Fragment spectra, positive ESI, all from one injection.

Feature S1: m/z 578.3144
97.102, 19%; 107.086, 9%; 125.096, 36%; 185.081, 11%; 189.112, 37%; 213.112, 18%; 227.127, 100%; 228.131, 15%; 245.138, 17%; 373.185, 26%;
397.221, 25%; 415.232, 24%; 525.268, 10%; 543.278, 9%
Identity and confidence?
Best ion formula, uncertain: C27H48NO12+. Retention time: 4.4 min.
Peaks: m/z 97.102 C7H13+ | m/z 107.086 C8H11+ | m/z 185.081 C9H13O4+ | m/z 189.112 C9H17O4+ | m/z 213.112 C11H17O4+ | m/z 227.127 C12H19O4+ | m/z 245.138 C12H21O5+ | m/z 373.185 C18H29O8+ | m/z 397.221 C21H33O7+ (C6H15NO5 lost) | m/z 415.232 C21H35O8+ (C6H13NO4 lost) | m/z 525.268 C27H41O10+ (2 H2O + NH3 lost)

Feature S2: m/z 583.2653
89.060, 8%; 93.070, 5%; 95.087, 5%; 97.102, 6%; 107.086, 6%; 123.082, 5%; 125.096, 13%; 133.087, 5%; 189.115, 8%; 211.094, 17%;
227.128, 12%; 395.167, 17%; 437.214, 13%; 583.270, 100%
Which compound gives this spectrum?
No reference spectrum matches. No confident formula. Small ions: 107.086 C8H11+, 97.102 C7H13+, 93.070 C7H9+, 89.060 C4H9O2+. Retention time: 4.4 min.

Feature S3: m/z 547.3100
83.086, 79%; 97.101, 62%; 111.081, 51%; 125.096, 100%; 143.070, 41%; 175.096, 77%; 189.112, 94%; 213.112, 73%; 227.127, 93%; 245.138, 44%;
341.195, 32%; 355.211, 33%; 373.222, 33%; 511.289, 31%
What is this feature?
Best ion formula, uncertain: C27H47O11+. Retention time: 4.5 min.
Peaks: m/z 83.086 C6H11+ | m/z 97.101 C7H13+ | m/z 111.081 C7H11O+ | m/z 143.070 C7H11O3+ | m/z 175.096 C8H15O4+ | m/z 189.112 C9H17O4+ | m/z 213.112 C11H17O4+ | m/z 227.127 C12H19O4+ | m/z 245.138 C12H21O5+ | m/z 341.195 C18H29O6+ | m/z 355.211 C19H31O6+ (C8H16O5 lost) | m/z 373.222 C19H33O7+ (C8H14O4 lost) | m/z 511.289 C27H43O9+ (2 H2O lost)

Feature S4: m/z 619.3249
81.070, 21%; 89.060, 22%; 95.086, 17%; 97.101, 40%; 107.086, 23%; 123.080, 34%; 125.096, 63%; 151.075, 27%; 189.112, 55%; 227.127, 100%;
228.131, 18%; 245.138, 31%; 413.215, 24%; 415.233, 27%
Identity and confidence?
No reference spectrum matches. No confident formula. Small ions: 107.086 C8H11+, 97.101 C7H13+, 95.086 C7H11+, 89.060 C4H9O2+, 81.070 C6H9+. Retention time: 4.5 min.

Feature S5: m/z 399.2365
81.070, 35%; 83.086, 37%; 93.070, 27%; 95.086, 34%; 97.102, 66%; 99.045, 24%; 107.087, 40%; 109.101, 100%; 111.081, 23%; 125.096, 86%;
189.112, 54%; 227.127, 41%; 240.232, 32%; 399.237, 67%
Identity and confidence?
Ion C21H35O7+, likely [M+H]+ of C21H34O7; structure open. Retention time: 4.5 min.
Peaks: m/z 81.070 C6H9+ | m/z 83.086 C6H11+ | m/z 93.070 C7H9+ | m/z 95.086 C7H11+ | m/z 97.102 C7H13+ | m/z 109.101 C8H13+ | m/z 111.081 C7H11O+ | m/z 189.112 C9H17O4+ | m/z 227.127 C12H19O4+ (C9H16O3 lost) | m/z 399.237 C21H35O7+ precursor

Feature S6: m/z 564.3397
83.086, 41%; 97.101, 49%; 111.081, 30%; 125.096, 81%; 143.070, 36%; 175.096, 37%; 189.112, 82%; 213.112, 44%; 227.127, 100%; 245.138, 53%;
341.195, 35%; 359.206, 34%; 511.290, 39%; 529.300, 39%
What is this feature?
Best ion formula, uncertain: C27H50NO11+. Retention time: 4.5 min.
Peaks: m/z 83.086 C6H11+ | m/z 97.101 C7H13+ | m/z 111.081 C7H11O+ | m/z 143.070 C7H11O3+ | m/z 175.096 C8H15O4+ | m/z 189.112 C9H17O4+ | m/z 213.112 C11H17O4+ | m/z 227.127 C12H19O4+ | m/z 245.138 C12H21O5+ | m/z 341.195 C18H29O6+ | m/z 359.206 C18H31O7+ | m/z 511.290 C27H43O9+ (2 H2O + NH3 lost) | m/z 529.300 C27H45O10+ (H2O + NH3 lost)

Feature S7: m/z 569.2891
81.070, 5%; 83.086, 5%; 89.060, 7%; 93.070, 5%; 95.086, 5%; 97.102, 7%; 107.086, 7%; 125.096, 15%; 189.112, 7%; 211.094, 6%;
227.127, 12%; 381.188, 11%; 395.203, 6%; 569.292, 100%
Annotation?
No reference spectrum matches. No confident formula. Small ions: 107.086 C8H11+, 97.102 C7H13+, 95.086 C7H11+, 93.070 C7H9+, 89.060 C4H9O2+, 83.086 C6H11+, 81.070 C6H9+. Retention time: 4.5 min.

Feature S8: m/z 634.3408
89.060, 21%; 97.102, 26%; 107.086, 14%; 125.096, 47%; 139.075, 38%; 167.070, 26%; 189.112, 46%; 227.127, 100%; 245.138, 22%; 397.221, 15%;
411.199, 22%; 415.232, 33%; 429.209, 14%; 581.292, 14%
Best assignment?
Best ion formula, uncertain: C30H52NO13+. Retention time: 4.5 min.
Peaks: m/z 89.060 C4H9O2+ | m/z 97.102 C7H13+ | m/z 107.086 C8H11+ | m/z 139.075 C8H11O2+ | m/z 167.070 C9H11O3+ | m/z 189.112 C9H17O4+ | m/z 227.127 C12H19O4+ | m/z 245.138 C12H21O5+ | m/z 397.221 C21H33O7+ | m/z 415.232 C21H35O8+

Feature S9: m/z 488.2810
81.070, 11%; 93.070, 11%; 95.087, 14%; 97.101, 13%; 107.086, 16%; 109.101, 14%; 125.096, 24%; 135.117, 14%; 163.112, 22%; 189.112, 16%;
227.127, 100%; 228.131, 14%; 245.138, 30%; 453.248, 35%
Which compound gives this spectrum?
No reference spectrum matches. No confident formula. Small ions: 135.117 C10H15+, 109.101 C8H13+, 107.086 C8H11+, 97.101 C7H13+, 93.070 C7H9+, 81.070 C6H9+. Retention time: 4.5 min.

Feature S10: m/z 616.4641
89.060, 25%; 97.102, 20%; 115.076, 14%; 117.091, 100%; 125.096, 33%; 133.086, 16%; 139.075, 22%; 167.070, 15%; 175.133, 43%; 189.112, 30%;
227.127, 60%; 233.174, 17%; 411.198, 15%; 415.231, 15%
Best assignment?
[M+NH4]+ of C30H62O11; probably PPG (10), CC(O)COC(C)COC(C)COC(C)COC(C)COC(C)COC(C)COC(C)COC(C)COC(C)CO or a near isomer. Class: Organooxygen compounds. A better scan would help confirm this. Retention time: 4.5 min.
Peaks: m/z 89.060 C4H9O2+ | m/z 97.102 C7H13+ | m/z 115.076 C6H11O2+ | m/z 117.091 C6H13O2+ | m/z 133.086 C6H13O3+ | m/z 139.075 C8H11O2+ | m/z 167.070 C9H11O3+ | m/z 175.133 C9H19O3+ | m/z 189.112 C9H17O4+ | m/z 227.127 C12H19O4+ | m/z 233.174 C12H25O4+
Candidates for C30H62O11 [M+NH4]+, with the chance of each: PPG (10), CC(O)COC(C)COC(C)COC(C)COC(C)COC(C)COC(C)COC(C)COC(C)COC(C)CO (0.38) | CC(O)COC(C)COC(C)COC(C)COC(C)COCC(C)OCC(C)OCC(C)OCC(C)OCC(C)O (0.04) | none of these (0.58)

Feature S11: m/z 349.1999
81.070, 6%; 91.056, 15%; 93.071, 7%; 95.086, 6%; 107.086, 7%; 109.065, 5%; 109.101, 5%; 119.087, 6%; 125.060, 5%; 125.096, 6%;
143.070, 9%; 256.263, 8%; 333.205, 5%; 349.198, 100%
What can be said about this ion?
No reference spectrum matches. No confident formula. Small ions: 143.070 C7H11O3+, 125.060 C7H9O2+, 109.101 C8H13+, 109.065 C7H9O+, 107.086 C8H11+, 95.086 C7H11+, 81.070 C6H9+. Retention time: 4.5 min.

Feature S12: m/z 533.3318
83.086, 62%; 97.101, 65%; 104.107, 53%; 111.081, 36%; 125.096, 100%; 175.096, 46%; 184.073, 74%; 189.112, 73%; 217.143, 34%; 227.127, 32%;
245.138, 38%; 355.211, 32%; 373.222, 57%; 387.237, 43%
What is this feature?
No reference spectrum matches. No confident formula. Small ions: 111.081 C7H11O+, 104.107 C5H14NO+, 97.101 C7H13+, 83.086 C6H11+. Retention time: 4.5 min.

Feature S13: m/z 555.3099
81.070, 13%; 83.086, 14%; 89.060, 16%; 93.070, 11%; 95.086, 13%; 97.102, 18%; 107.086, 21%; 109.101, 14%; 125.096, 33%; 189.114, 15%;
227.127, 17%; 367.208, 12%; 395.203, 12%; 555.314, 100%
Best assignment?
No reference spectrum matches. No confident formula. Small ions: 109.101 C8H13+, 107.086 C8H11+, 97.102 C7H13+, 95.086 C7H11+, 93.070 C7H9+, 89.060 C4H9O2+, 83.086 C6H11+, 81.070 C6H9+. Retention time: 4.5 min.

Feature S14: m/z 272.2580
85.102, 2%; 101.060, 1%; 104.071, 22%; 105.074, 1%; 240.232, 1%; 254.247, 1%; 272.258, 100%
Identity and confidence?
[M+H]+ of C16H33NO2; probably 2-(Dodecyldimethylammonio)acetate, CCCCCCCCCCCC[N+](C)(C)CC(=O)[O-] or a near isomer. Retention time: 4.5 min.
Peaks: m/z 85.102 C6H13+ (C10H21NO2 lost) | m/z 104.071 C4H10NO2+ (C12H24 lost) | m/z 240.232 C15H30NO+ (CH4O lost) | m/z 272.258 C16H34NO2+ precursor
Candidates for C16H33NO2 [M+H]+, with the chance of each: 2-(Dodecyldimethylammonio)acetate, CCCCCCCCCCCC[N+](C)(C)CC(=O)[O-] (0.79) | none of these (0.21)

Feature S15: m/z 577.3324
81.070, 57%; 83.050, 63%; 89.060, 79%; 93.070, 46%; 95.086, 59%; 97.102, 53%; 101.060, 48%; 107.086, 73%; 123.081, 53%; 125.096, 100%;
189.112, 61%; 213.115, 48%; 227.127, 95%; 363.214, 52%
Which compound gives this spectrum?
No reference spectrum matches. Formula candidates: C27H49N2O11+ (score 0.20, explains 100%). Small ions: 107.086 C8H11+, 101.060 C5H9O2+, 97.102 C7H13+, 95.086 C7H11+, 93.070 C7H9+, 89.060 C4H9O2+, 83.050 C5H7O+, 81.070 C6H9+. Retention time: 4.6 min.

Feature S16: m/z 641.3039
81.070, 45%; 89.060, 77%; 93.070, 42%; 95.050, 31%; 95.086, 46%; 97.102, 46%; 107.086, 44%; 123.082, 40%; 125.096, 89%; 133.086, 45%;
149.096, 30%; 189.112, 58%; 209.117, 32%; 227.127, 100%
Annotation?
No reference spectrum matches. Formula candidates: C28H49O16+ (score 0.18, explains 95%). Small ions: 149.096 C10H13O+, 133.086 C6H13O3+, 107.086 C8H11+, 97.102 C7H13+, 95.086 C7H11+, 95.050 C6H7O+, 93.070 C7H9+, 89.060 C4H9O2+, 81.070 C6H9+. Retention time: 4.6 min.

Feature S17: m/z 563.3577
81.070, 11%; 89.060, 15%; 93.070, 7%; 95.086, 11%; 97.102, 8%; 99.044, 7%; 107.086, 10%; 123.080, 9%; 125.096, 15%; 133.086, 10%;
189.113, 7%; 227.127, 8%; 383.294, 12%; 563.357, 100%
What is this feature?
Best ion formula, uncertain: C32H51O8+. A better scan would help confirm this. Retention time: 4.6 min.
Peaks: m/z 81.070 C6H9+ | m/z 93.070 C7H9+ | m/z 95.086 C7H11+ | m/z 97.102 C7H13+ | m/z 99.044 C5H7O2+ | m/z 107.086 C8H11+ | m/z 189.113 C9H17O4+ | m/z 383.294 C26H39O2+ (C6H12O6 lost) | m/z 563.357 C32H51O8+ precursor

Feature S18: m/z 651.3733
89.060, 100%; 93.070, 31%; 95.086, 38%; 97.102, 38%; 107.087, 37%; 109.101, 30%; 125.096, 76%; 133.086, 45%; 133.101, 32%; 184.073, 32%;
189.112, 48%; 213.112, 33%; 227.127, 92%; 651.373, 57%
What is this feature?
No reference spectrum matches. No confident formula. Small ions: 133.101 C10H13+, 133.086 C6H13O3+, 109.101 C8H13+, 97.102 C7H13+, 95.086 C7H11+, 93.070 C7H9+, 89.060 C4H9O2+. Retention time: 4.6 min.

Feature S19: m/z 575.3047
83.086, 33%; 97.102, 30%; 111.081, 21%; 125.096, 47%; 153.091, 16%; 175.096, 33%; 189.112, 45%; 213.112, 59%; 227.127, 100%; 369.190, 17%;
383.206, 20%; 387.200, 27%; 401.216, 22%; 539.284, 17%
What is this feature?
Best ion formula, uncertain: C28H47O12+. Retention time: 4.6 min.
Peaks: m/z 83.086 C6H11+ | m/z 97.102 C7H13+ | m/z 111.081 C7H11O+ | m/z 153.091 C9H13O2+ | m/z 175.096 C8H15O4+ | m/z 189.112 C9H17O4+ | m/z 213.112 C11H17O4+ | m/z 227.127 C12H19O4+ | m/z 369.190 C19H29O7+ | m/z 383.206 C20H31O7+ (C8H16O5 lost) | m/z 387.200 C19H31O8+ (C9H16O4 lost) | m/z 401.216 C20H33O8+ (C8H14O4 lost) | m/z 539.284 C28H43O10+ (2 H2O lost)

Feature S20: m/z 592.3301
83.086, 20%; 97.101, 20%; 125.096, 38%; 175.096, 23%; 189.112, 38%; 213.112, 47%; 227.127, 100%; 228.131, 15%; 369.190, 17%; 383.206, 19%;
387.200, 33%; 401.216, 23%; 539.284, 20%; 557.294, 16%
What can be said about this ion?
Best ion formula, uncertain: C28H50NO12+. Retention time: 4.6 min.
Peaks: m/z 83.086 C6H11+ | m/z 97.101 C7H13+ | m/z 175.096 C8H15O4+ | m/z 189.112 C9H17O4+ | m/z 213.112 C11H17O4+ | m/z 227.127 C12H19O4+ | m/z 369.190 C19H29O7+ | m/z 383.206 C20H31O7+ | m/z 387.200 C19H31O8+ | m/z 401.216 C20H33O8+ (C8H17NO4 lost) | m/z 539.284 C28H43O10+ (2 H2O + NH3 lost) | m/z 557.294 C28H45O11+ (H2O + NH3 lost)

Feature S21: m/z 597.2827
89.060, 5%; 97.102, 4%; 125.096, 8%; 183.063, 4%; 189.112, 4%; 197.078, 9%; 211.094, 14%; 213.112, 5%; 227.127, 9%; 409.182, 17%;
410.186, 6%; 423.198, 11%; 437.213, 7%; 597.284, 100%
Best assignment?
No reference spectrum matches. No confident formula. Small ions: 97.102 C7H13+, 89.060 C4H9O2+. Retention time: 4.6 min.

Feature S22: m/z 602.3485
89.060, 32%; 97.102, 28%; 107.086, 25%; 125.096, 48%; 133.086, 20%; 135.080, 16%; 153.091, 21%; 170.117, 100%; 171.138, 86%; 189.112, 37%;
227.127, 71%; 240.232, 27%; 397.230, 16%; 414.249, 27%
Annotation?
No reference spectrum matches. No confident formula. Small ions: 135.080 C9H11O+, 133.086 C6H13O3+, 107.086 C8H11+, 97.102 C7H13+, 89.060 C4H9O2+. Retention time: 4.6 min.

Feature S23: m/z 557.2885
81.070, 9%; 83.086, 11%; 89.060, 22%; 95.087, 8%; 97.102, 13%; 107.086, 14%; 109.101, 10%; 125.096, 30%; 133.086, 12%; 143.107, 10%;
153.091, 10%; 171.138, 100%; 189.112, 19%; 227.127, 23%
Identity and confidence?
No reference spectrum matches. Formula candidates: C27H45N2O8S+ (score 0.27, explains 96%). Small ions: 133.086 C6H13O3+, 109.101 C8H13+, 107.086 C8H11+, 97.102 C7H13+, 89.060 C4H9O2+, 83.086 C6H11+, 81.070 C6H9+. Retention time: 4.6 min.

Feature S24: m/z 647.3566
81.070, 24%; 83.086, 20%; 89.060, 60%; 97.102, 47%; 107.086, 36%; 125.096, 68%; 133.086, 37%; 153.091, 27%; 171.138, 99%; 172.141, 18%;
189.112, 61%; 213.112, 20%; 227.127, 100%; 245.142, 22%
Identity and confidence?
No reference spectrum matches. No confident formula. Small ions: 133.086 C6H13O3+, 107.086 C8H11+, 97.102 C7H13+, 89.060 C4H9O2+, 83.086 C6H11+, 81.070 C6H9+. Retention time: 4.6 min.

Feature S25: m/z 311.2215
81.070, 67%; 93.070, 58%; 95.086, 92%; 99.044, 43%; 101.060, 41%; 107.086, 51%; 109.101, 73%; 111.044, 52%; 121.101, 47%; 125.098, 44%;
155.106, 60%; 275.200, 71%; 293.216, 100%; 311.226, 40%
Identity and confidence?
Composition C18H31O4+; not identified further. Retention time: 4.6 min.
Peaks: m/z 81.070 C6H9+ | m/z 93.070 C7H9+ | m/z 95.086 C7H11+ | m/z 99.044 C5H7O2+ | m/z 101.060 C5H9O2+ | m/z 107.086 C8H11+ | m/z 109.101 C8H13+ | m/z 111.044 C6H7O2+ | m/z 121.101 C9H13+ (C9H18O4 lost) | m/z 155.106 C9H15O2+ (C9H16O2 lost) | m/z 275.200 C18H27O2+ (2 H2O lost)

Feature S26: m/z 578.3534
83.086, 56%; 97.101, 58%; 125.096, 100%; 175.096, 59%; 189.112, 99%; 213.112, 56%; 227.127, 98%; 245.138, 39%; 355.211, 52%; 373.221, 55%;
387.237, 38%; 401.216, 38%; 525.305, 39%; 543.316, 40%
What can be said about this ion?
Best ion formula, uncertain: C28H52NO11+. Retention time: 4.6 min.
Peaks: m/z 83.086 C6H11+ | m/z 97.101 C7H13+ | m/z 175.096 C8H15O4+ | m/z 189.112 C9H17O4+ | m/z 213.112 C11H17O4+ | m/z 227.127 C12H19O4+ | m/z 245.138 C12H21O5+ | m/z 355.211 C19H31O6+ | m/z 373.221 C19H33O7+ | m/z 387.237 C20H35O7+ (C8H17NO4 lost) | m/z 401.216 C20H33O8+ (C8H19NO3 lost) | m/z 525.305 C28H45O9+ (2 H2O + NH3 lost) | m/z 543.316 C28H47O10+ (H2O + NH3 lost)

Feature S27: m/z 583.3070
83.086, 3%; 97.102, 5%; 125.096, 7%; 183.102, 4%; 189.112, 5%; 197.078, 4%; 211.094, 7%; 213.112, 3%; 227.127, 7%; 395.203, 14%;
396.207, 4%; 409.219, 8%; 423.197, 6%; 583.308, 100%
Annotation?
Best ion formula, uncertain: C28H48NaO11+. Retention time: 4.6 min.
Peaks: m/z 83.086 C6H11+ | m/z 97.102 C7H13+ | m/z 183.102 C10H15O3+ | m/z 189.112 C9H17O4+ | m/z 197.078 C8H14NaO4+ | m/z 211.094 C9H16NaO4+ | m/z 213.112 C11H17O4+ | m/z 227.127 C12H19O4+ | m/z 395.203 C19H32NaO7+ (C9H16O4 lost) | m/z 409.219 C20H34NaO7+ (C8H14O4 lost) | m/z 583.308 C28H48NaO11+ precursor

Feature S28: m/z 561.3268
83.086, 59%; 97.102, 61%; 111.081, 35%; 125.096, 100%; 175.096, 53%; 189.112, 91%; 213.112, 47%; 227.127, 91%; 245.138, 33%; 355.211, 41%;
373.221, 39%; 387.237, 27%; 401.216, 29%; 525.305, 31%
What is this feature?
Best ion formula, uncertain: C28H49O11+. Retention time: 4.7 min.
Peaks: m/z 83.086 C6H11+ | m/z 97.102 C7H13+ | m/z 111.081 C7H11O+ | m/z 175.096 C8H15O4+ | m/z 189.112 C9H17O4+ | m/z 213.112 C11H17O4+ | m/z 227.127 C12H19O4+ | m/z 245.138 C12H21O5+ | m/z 355.211 C19H31O6+ | m/z 373.221 C19H33O7+ (C9H16O4 lost) | m/z 387.237 C20H35O7+ (C8H14O4 lost) | m/z 401.216 C20H33O8+ (C8H16O3 lost) | m/z 525.305 C28H45O9+ (2 H2O lost)

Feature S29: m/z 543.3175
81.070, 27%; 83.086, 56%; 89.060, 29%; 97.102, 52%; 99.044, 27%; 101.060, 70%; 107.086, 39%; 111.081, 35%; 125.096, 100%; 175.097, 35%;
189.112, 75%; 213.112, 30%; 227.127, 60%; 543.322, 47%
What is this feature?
Best ion formula, uncertain: C28H47O10+. Retention time: 4.7 min.
Peaks: m/z 81.070 C6H9+ | m/z 83.086 C6H11+ | m/z 89.060 C4H9O2+ | m/z 97.102 C7H13+ | m/z 99.044 C5H7O2+ | m/z 101.060 C5H9O2+ | m/z 107.086 C8H11+ | m/z 111.081 C7H11O+ | m/z 175.097 C8H15O4+ | m/z 189.112 C9H17O4+ | m/z 213.112 C11H17O4+ | m/z 227.127 C12H19O4+ | m/z 543.322 C28H47O10+ precursor

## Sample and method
Listed for the study as a whole: Homo sapiens, environmental samples
Instrument: Orbitrap (Q-Exactive)
Study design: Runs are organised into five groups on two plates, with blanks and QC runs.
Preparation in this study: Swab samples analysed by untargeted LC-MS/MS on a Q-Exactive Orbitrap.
Material: swab
